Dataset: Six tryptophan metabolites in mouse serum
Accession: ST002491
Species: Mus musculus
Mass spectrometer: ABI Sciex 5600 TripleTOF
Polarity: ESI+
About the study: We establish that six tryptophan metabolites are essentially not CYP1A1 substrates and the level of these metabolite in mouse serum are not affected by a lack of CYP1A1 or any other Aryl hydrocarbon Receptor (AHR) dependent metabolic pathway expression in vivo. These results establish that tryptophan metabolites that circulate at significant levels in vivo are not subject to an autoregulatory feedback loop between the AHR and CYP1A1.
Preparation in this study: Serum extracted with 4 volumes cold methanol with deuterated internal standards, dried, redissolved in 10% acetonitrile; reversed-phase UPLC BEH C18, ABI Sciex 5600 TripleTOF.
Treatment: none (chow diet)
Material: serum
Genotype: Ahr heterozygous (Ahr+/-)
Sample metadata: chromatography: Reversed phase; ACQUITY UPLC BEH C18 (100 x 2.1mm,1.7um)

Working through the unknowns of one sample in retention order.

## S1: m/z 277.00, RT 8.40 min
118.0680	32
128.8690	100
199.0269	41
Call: Reads as inorganic or metal-containing ion. A better scan would help confirm this. Estimated probability 0.78.

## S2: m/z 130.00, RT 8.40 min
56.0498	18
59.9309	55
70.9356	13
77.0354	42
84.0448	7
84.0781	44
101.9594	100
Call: Reads as inorganic or metal-containing ion. A better scan would help confirm this. Estimated probability 0.78.

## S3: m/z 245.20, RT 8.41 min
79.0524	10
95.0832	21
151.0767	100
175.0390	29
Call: Reads as inorganic or metal-containing ion. A better scan would help confirm this. Estimated probability 0.78.

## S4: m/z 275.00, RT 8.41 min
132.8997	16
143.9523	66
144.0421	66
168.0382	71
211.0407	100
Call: Reads as inorganic or metal-containing ion. A better scan would help confirm this. Estimated probability 0.78.

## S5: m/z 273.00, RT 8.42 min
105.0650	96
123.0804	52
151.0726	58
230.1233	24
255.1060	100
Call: Reads as inorganic or metal-containing ion. A better scan would help confirm this. Estimated probability 0.78.

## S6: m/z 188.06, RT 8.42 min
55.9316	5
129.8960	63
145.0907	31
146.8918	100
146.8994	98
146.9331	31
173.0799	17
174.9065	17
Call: Reads as inorganic or metal-containing ion. Estimated probability 0.80.

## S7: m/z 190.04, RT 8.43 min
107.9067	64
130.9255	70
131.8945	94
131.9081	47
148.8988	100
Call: Reads as inorganic or metal-containing ion. A better scan would help confirm this. Estimated probability 0.78.

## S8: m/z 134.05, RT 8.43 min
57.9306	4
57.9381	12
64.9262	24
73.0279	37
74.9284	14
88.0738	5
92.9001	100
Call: Reads as inorganic or metal-containing ion. A better scan would help confirm this. Estimated probability 0.78.

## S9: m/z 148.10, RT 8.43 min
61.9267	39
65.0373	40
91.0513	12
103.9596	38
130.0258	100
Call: Reads as inorganic or metal-containing ion. A better scan would help confirm this. Estimated probability 0.78.

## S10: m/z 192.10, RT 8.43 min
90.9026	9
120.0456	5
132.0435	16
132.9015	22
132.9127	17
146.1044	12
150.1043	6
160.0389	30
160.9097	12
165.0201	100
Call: Reads as inorganic or metal-containing ion. A better scan would help confirm this. Estimated probability 0.78. The spectrum may be mixed.

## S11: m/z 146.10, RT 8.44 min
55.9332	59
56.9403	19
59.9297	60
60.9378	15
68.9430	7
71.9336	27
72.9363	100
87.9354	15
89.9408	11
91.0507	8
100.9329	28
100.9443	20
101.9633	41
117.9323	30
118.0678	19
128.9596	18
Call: Reads as inorganic or metal-containing ion. Estimated probability 0.80.

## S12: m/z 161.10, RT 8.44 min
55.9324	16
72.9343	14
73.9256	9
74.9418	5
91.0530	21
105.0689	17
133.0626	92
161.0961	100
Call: Reads as inorganic or metal-containing ion. A better scan would help confirm this. Estimated probability 0.78.

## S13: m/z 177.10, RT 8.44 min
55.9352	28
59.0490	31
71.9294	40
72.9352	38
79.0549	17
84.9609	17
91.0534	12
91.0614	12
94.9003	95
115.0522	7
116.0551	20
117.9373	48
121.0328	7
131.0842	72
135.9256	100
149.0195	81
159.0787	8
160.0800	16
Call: Reads as inorganic or metal-containing ion. A better scan would help confirm this. Estimated probability 0.78.

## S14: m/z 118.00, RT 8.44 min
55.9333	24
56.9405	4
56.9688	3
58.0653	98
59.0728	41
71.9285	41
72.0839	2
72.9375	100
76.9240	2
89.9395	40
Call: Reads as inorganic or metal-containing ion. Estimated probability 0.80.

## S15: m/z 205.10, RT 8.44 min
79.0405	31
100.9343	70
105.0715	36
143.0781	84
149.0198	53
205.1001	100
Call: Reads as inorganic or metal-containing ion. A better scan would help confirm this. Estimated probability 0.78. The spectrum may be mixed.

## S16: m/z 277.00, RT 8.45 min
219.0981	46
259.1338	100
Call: Reads as inorganic or metal-containing ion. A better scan would help confirm this. Estimated probability 0.78.
